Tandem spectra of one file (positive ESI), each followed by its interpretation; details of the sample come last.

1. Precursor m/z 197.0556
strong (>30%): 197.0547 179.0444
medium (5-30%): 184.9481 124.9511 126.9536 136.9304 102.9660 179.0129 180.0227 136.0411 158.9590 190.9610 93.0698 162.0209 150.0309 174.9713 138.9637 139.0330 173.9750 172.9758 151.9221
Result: Tentative composition C8H9N2O4+. The call may need more than this one scan. RT 1.0 min.

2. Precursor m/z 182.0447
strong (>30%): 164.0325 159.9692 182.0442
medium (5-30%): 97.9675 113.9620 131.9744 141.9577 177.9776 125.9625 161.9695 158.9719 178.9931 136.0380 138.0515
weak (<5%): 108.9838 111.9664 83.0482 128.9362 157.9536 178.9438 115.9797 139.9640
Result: Ion formula C8H8NO4+; adduct and structure open. This scan alone may not settle the call. RT 1.6 min.

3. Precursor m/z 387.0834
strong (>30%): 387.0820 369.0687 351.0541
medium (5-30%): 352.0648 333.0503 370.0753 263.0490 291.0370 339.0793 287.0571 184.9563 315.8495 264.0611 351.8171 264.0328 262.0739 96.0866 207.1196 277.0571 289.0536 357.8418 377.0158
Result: Losses from the precursor: 3 H2O to 333.0503. No confident formula. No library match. RT 1.8 min.

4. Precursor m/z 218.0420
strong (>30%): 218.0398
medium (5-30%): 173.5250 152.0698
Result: Tentative composition C9H9NNaO4+. This ion alone may not settle the call. RT 2.0 min.

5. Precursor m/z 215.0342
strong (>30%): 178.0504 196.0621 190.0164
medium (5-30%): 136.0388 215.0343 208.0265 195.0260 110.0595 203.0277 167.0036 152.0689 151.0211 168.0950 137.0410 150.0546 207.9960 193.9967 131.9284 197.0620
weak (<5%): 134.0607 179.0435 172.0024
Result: Likely calcium adduct ion: CaC6H11N2O4+. RT 2.0 min.

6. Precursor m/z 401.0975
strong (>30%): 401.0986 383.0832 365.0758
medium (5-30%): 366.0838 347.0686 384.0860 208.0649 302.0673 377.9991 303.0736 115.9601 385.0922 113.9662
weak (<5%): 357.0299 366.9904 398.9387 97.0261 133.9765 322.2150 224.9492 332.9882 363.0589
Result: Tentative composition C19H17N2O8+. This scan alone may not settle the call. RT 2.1 min.

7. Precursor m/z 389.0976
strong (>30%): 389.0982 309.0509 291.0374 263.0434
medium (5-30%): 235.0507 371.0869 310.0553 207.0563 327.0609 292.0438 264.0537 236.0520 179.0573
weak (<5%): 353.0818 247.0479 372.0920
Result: Likely formula C18H16N2O8 ([M+H]+, ion C18H17N2O8+). RT 2.2 min.
Peak assignments: m/z 291.0374 C13H9NO7+•; m/z 292.0438 C13H10NO7+ loss of C5H7NO; m/z 309.0509 C16H9N2O5+ loss of C2H8O3; m/z 327.0609 C16H11N2O6+ loss of C2H6O2; m/z 371.0869 C18H15N2O7+ loss of H2O; m/z 389.0982 precursor

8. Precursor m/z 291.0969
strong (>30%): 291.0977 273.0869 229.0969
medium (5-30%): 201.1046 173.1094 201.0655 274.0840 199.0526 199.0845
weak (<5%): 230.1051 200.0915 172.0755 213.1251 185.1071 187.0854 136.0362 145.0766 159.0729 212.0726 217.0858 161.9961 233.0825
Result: Likely formula C14H14N2O5 ([M+H]+, ion C14H15N2O5+). RT 2.2 min.
Peak assignments: m/z 145.0766 C9H9N2+ loss of C5H6O5; m/z 172.0755 C11H10NO+ loss of C3H5NO4; m/z 185.1071 C12H13N2+ loss of C2H2O5; m/z 187.0854 C11H11N2O+ loss of C3H4O4; m/z 201.0655 C11H9N2O2+ loss of C3H6O3; m/z 217.0858 C13H13O3+ loss of CH2N2O2; m/z 229.0969 C13H13N2O2+ loss of CH2O3; m/z 273.0869 C14H13N2O4+ loss of H2O; m/z 291.0977 precursor

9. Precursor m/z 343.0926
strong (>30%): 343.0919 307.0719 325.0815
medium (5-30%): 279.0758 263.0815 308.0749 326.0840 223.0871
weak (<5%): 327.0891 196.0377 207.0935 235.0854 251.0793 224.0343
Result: Likely formula C17H14N2O6 ([M+H]+, ion C17H15N2O6+). RT 2.2 min.
Peak assignments: m/z 223.0871 C14H11N2O+ loss of C3H4O5; m/z 235.0854 C15H11N2O+ loss of C2H4O5; m/z 263.0815 C16H11N2O2+ loss of CH4O4; m/z 279.0758 C16H11N2O3+ loss of CH2O2 + H2O; m/z 307.0719 C17H11N2O4+ loss of 2 H2O; m/z 325.0815 C17H13N2O5+ loss of H2O; m/z 343.0919 precursor

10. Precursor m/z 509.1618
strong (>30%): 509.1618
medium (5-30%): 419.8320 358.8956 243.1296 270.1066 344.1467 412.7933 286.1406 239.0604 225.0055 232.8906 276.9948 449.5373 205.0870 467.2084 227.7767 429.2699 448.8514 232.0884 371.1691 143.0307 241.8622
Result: Tentative composition C24H30KN4O4S+. This ion alone may not settle the call. RT 2.3 min.

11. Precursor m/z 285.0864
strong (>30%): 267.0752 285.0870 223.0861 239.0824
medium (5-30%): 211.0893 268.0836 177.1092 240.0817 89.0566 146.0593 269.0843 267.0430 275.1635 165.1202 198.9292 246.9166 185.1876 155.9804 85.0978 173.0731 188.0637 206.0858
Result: Losses from the precursor: H2O to 267.0752. Ranked ion formulas (unconfirmed): C15H13N2O4+, score 0.91. If right, neutral C15H12N2O4, [M+H]+. Under C15H13N2O4+: main product ions: 267.0752 C15H11N2O3+, 239.0824 C14H11N2O2+, 223.0861 C14H11N2O+, 146.0593 C9H8NO+. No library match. RT 2.4 min.

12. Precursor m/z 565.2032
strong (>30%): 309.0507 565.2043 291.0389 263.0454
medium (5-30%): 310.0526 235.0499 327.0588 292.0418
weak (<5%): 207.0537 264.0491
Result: Ranked ion formulas (unconfirmed): C26H33N2O12+, score 0.08. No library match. RT 2.7 min.

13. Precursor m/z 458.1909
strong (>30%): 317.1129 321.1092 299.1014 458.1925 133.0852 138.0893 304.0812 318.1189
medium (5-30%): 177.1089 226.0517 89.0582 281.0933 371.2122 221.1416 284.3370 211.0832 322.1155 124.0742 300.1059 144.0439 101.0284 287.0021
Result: Tentative composition C23H28N3O7+. This scan alone may not settle the call. RT 2.8 min.
Peak assignments: m/z 133.0852 C6H13O3+; m/z 144.0439 C9H6NO+; m/z 211.0832 C10H13NO4+•; m/z 221.1416 C13H19NO2+•; m/z 281.0933 C16H13N2O3+ loss of C7H15NO4; m/z 299.1014 C16H15N2O4+ loss of C7H13NO3; m/z 304.0812 C15H14NO6+ loss of C8H14N2O; m/z 317.1129 C16H17N2O5+ loss of C7H11NO2; m/z 321.1092 C15H17N2O6+ loss of C8H11NO; m/z 458.1925 precursor

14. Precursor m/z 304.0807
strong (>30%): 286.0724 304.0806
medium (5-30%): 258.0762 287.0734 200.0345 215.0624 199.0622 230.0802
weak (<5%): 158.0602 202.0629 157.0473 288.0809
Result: Tentative composition C15H14NO6+. This scan alone may not settle the call. RT 2.9 min.

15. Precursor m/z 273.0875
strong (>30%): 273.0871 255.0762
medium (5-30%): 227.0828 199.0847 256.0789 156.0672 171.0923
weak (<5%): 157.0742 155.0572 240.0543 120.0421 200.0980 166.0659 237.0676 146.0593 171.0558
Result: Likely formula C14H12N2O4 ([M+H]+, ion C14H13N2O4+). RT 3.9 min.
Peak assignments: m/z 171.0923 C11H11N2+ loss of C3H2O4; m/z 255.0762 C14H11N2O3+ loss of H2O; m/z 273.0871 precursor

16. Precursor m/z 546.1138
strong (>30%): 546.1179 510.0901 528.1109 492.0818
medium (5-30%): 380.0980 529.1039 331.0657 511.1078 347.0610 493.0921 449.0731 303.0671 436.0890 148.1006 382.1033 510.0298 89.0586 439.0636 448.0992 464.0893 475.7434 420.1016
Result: Losses from the precursor: 2 H2O to 510.0901, 3 H2O to 492.0818. By mass alone: 89.0586 C4H9O2+. No confident formula. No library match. RT 4.4 min.

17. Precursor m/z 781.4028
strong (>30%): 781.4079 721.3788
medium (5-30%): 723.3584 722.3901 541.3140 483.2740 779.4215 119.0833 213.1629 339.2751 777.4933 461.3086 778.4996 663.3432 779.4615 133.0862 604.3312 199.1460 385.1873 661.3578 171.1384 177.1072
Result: Losses from the precursor: C2H4O2 to 721.3788. By mass alone: 171.1384 C10H19O2+, 133.0862 C6H13O3+. Often a marker: 133.0862 (polyethylene glycol unit); isomers are possible. No confident formula. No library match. RT 6.1 min.

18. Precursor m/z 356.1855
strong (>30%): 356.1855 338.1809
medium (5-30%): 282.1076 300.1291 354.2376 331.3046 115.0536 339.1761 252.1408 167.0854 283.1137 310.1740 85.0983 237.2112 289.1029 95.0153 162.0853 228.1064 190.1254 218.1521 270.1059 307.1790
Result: Tentative composition C21H26NO4+. RT 6.5 min.

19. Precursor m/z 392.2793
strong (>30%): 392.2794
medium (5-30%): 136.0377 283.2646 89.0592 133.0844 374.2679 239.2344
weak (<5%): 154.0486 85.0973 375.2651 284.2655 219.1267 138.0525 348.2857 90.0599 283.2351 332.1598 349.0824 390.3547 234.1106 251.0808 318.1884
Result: Ion formula C23H38NO4+; adduct and structure open. This scan alone may not settle the call. RT 7.4 min.

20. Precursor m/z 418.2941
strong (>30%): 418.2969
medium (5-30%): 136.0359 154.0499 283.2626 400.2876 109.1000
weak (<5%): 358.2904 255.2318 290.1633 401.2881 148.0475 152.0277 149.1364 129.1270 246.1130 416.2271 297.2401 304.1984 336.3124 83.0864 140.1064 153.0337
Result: Tentative composition C25H40NO4+. RT 7.5 min.

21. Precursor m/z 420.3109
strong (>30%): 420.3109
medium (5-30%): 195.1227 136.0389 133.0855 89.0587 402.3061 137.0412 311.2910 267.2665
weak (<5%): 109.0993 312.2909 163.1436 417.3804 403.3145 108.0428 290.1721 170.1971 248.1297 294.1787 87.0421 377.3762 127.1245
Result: Likely formula C25H41NO4 ([M+H]+, ion C25H42NO4+). RT 7.9 min.

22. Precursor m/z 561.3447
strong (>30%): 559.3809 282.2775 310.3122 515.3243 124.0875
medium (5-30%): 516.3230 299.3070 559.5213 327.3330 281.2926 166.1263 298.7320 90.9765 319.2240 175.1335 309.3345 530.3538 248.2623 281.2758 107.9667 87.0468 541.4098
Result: Losses from the precursor: CH3NO to 516.3230. No confident formula. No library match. RT 9.5 min.

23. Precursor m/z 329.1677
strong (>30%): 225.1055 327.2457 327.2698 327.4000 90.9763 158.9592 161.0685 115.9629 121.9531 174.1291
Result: Tentative composition C19H25N2OS+. RT 10.4 min.

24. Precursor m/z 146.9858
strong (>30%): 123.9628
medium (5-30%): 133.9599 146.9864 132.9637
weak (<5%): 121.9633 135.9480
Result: Reads as inorganic or metal-containing ion. RT 10.5 min.

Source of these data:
Organism or sample type: Homo sapiens
Acquired on: maXis impact HD
Preparation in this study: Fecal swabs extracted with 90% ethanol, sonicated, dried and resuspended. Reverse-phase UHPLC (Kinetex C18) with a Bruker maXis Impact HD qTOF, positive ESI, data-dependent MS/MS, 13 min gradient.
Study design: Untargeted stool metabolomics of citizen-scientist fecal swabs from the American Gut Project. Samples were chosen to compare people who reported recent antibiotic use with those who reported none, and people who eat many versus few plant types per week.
Material: stool (fecal swab)
Method: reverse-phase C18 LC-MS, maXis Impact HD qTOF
Extract: 90% ethanol-water
Title: American Gut Phase 1 - Metabolomics
MassIVE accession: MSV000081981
